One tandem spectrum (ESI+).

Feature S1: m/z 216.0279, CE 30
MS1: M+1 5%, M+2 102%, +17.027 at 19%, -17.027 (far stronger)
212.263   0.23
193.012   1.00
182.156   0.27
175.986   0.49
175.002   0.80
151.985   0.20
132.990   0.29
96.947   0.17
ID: Likely nickel adduct ion: NiC6H12N3O2+. tR 0.1 min.

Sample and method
Organism or sample type: Homo sapiens
Acquired on: Thermo Q Exactive Orbitrap
Material: cultured CD34+-derived reticulocytes
Method: lipidomics, positive mode
Extract: MeOH:MeCN:H2O (5:3:2)
Title: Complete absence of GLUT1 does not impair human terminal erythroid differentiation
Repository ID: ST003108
